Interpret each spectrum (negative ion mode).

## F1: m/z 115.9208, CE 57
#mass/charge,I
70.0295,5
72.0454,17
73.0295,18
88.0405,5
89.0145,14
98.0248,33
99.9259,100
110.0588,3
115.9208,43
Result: Unassigned. The spectrum may be mixed. Retention time: 170 s.

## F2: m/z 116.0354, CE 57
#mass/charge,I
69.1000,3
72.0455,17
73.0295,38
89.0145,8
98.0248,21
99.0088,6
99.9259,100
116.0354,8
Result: Composition C4H6NO3-; not identified further. The spectrum may be mixed. Retention time: 171 s.

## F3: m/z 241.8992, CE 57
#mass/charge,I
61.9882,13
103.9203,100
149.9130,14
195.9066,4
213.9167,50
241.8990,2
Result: Likely inorganic or metal-containing ion. Retention time: 172 s.

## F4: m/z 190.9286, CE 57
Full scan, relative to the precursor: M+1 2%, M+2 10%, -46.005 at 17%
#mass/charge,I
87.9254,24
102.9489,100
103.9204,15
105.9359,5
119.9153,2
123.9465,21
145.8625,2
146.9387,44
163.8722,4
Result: Likely inorganic or metal-containing ion. Retention time: 173 s.

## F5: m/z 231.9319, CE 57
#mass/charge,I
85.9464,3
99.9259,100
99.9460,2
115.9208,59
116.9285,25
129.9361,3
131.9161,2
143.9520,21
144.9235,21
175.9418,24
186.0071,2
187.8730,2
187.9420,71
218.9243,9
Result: Likely inorganic or metal-containing ion. Retention time: 173 s.

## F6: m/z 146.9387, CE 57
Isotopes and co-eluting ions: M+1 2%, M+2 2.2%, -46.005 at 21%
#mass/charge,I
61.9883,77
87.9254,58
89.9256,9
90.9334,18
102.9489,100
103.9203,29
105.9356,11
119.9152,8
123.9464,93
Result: Likely inorganic or metal-containing ion. Retention time: 173 s.

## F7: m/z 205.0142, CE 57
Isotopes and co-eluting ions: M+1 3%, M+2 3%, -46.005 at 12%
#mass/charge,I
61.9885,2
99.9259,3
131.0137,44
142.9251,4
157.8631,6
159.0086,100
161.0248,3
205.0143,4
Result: Precursor loses CH2O2 to 159.0086, C2H2O3 to 131.0137. Retention time: 173 s.

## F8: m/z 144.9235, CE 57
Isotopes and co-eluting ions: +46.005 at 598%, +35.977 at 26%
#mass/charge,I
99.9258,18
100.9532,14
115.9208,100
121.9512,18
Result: Likely inorganic or metal-containing ion. Retention time: 174 s.

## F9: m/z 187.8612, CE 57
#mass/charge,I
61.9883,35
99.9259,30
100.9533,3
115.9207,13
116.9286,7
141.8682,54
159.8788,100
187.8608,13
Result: Likely inorganic or metal-containing ion. Retention time: 174 s.

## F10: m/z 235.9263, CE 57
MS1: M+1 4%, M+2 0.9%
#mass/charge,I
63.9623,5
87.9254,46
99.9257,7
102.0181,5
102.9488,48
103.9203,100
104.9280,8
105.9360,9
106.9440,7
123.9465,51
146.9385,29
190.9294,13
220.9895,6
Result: Likely inorganic or metal-containing ion. Retention time: 174 s.

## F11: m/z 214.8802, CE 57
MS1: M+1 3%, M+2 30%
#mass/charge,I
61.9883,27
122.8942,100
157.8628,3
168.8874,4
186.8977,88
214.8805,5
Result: Likely inorganic or metal-containing ion. Retention time: 174 s.

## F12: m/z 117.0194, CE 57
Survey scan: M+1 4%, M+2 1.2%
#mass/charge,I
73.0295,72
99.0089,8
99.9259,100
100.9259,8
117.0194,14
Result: [M-H]- of C4H6O4, probably Succinic acid, O=C(O)CCC(=O)O. Retention time: 175 s.

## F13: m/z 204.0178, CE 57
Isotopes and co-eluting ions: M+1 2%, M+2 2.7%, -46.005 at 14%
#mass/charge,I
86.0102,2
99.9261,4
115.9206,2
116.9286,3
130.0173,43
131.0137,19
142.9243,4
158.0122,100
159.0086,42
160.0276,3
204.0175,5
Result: Likely metal adduct ion. Retention time: 175 s.

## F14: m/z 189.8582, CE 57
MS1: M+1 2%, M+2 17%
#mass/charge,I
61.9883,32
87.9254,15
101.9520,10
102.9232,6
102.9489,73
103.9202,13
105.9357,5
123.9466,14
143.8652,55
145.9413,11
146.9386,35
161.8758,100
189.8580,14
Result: Likely inorganic or metal-containing ion. Retention time: 175 s.

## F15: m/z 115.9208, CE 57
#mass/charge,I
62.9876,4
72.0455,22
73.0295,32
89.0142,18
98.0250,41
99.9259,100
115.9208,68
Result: Unknown. Retention time: 176 s.

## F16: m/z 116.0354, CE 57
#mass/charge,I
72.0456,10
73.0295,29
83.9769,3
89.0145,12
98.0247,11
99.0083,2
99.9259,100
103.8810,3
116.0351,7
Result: Tentative composition C4H6NO3-. This spectrum alone may not be enough to confirm it. Much of the strong signal is not assigned to this ion. The spectrum may be mixed. Retention time: 176 s.

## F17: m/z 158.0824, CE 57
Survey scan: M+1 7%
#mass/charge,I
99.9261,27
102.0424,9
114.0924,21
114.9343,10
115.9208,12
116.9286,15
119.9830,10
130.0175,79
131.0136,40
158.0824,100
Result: Likely inorganic or metal-containing ion. This scan alone may not settle the call. Retention time: 176 s.

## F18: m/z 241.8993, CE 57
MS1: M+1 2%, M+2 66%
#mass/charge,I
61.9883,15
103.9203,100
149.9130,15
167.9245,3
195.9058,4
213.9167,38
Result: Likely inorganic or metal-containing ion. Retention time: 177 s.

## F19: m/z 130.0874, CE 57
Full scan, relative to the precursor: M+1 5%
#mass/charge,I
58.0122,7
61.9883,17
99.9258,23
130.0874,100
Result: Tentative composition C6H12NO2-. This scan alone may not settle the call. Retention time: 177 s.

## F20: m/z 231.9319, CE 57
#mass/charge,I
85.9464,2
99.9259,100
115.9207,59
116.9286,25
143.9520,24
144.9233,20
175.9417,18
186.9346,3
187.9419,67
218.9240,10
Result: Likely inorganic or metal-containing ion. Retention time: 178 s.

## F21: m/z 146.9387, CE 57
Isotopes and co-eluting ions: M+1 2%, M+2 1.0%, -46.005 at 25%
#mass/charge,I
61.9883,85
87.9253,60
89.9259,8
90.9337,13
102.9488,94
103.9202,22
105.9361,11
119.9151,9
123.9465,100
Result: Likely inorganic or metal-containing ion. Retention time: 178 s.

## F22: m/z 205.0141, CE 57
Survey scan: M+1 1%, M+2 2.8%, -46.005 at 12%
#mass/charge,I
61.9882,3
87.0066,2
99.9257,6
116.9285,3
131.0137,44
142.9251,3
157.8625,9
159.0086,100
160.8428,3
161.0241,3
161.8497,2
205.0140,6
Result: Precursor loses CH2O2 to 159.0086, C2H2O3 to 131.0137. Retention time: 178 s.

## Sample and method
Organism listed for the study: Eggerthella lenta
Instrument: Thermo Q Exactive HF hybrid Orbitrap
Run details: chromatography: HILIC; ACQUITY UPLC BEH Amide (150 x 2.1mm,1.7um); time: 56; sample: R_c_TP4i_2
Dataset: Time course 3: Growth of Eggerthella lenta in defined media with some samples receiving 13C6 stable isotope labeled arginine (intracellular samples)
